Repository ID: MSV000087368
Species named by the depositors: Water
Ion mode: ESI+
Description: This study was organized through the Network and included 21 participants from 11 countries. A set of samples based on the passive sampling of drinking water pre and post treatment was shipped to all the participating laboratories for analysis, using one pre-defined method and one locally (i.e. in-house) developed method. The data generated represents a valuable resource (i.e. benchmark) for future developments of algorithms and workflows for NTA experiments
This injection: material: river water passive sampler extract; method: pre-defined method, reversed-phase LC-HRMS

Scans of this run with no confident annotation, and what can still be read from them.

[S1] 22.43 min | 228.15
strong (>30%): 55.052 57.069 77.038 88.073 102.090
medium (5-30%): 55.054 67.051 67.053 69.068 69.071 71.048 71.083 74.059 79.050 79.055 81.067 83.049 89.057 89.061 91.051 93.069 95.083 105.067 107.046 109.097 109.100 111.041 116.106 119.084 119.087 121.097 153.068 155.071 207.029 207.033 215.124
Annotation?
Low-mass fragments fit 121.097 C4H13N2O2+, 79.055 C6H7+, 77.038 C6H5+, 55.054 C4H7+.

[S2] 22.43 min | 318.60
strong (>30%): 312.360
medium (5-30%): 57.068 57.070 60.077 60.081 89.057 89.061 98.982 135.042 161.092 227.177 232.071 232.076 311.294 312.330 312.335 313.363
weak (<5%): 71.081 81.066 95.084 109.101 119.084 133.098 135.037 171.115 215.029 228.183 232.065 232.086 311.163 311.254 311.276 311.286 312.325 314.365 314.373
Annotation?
Low-mass fragments fit 60.081 C3H10N+, 57.070 C4H9+.

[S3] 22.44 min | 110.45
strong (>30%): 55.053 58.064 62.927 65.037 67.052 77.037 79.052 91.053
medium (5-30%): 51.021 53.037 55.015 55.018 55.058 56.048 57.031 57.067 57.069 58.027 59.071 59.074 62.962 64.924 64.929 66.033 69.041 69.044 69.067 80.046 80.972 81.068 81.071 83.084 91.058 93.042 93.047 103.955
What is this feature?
Not annotated.

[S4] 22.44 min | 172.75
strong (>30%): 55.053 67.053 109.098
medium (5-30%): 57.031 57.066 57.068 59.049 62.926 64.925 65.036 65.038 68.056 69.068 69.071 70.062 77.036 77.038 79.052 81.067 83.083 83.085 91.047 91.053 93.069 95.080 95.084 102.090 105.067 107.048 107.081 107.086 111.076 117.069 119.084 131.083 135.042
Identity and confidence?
No confident match or formula.

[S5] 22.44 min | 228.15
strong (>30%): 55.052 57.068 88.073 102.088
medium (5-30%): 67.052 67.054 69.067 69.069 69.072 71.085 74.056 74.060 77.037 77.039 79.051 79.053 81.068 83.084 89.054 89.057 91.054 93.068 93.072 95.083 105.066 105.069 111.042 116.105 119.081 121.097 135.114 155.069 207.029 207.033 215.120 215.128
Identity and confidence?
Low-mass fragments fit 121.097 C4H13N2O2+, 91.054 C7H7+, 67.054 C5H7+. Commonly read as 91.054 (benzyl or tropylium), though other structures fit.

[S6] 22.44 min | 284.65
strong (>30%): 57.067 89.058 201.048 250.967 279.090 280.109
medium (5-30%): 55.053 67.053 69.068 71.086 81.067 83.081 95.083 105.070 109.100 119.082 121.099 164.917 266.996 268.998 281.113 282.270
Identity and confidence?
Low-mass fragments fit 71.086 C5H11+.

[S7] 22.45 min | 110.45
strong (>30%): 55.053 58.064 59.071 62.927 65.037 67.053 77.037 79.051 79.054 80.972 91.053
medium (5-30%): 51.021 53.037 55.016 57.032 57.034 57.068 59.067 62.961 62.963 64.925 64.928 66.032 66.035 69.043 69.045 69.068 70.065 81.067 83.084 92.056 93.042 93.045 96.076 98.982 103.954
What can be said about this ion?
Unknown.

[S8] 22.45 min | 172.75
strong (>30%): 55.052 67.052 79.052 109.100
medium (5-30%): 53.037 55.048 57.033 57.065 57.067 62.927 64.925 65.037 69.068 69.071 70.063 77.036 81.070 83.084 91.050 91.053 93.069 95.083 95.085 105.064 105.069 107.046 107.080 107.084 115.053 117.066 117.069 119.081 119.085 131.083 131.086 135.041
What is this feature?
Not annotated.

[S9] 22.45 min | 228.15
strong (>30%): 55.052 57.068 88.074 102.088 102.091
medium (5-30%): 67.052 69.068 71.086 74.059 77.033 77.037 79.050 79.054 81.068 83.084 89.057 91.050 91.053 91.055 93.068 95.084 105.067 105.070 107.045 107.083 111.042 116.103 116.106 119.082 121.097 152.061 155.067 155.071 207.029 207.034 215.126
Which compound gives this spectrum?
Low-mass fragments fit 121.097 C4H13N2O2+, 105.070 C8H9+, 71.086 C5H11+.

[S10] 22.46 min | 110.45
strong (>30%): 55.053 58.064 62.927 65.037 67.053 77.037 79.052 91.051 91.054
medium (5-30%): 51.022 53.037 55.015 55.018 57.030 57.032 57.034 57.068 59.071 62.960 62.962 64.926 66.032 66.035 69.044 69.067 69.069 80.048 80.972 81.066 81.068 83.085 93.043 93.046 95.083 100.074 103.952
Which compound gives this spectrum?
No confident match or formula.

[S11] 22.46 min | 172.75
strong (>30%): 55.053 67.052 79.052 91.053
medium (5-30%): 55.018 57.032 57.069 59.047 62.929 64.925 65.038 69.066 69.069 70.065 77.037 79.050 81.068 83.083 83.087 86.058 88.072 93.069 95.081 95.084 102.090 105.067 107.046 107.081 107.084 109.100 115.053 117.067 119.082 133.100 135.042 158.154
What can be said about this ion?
No annotation.

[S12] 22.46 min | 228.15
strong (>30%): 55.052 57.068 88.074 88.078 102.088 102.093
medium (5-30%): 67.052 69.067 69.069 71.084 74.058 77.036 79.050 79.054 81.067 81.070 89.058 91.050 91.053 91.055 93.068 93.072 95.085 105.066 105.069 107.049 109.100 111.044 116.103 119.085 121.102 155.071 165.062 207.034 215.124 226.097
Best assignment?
Low-mass fragments fit 119.085 C9H11+, 95.085 C7H11+, 81.070 C6H9+.

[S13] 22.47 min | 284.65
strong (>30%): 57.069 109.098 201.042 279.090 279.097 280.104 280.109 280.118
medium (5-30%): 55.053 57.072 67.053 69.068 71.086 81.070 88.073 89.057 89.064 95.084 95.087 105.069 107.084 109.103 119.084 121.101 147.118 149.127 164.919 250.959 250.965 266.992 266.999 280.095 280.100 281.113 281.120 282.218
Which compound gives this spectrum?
Low-mass fragments fit 81.070 C6H9+, 71.086 C5H11+.

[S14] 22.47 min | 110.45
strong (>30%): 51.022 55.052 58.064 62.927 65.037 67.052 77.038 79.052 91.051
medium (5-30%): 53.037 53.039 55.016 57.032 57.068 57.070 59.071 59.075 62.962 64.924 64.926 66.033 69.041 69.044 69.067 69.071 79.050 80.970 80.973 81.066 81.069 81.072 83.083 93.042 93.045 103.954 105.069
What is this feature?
Not annotated.

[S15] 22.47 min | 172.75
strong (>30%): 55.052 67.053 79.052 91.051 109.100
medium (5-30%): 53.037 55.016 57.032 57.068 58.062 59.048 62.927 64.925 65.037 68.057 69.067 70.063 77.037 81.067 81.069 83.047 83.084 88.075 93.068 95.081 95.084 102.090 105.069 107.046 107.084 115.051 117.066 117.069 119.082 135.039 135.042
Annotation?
Not annotated.

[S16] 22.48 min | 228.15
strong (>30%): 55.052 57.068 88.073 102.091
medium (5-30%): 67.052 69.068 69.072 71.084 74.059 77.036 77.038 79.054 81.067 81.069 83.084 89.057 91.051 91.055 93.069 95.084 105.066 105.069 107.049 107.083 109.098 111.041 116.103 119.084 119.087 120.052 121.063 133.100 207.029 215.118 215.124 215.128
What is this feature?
Low-mass fragments fit 81.069 C6H9+, 77.038 C6H5+.
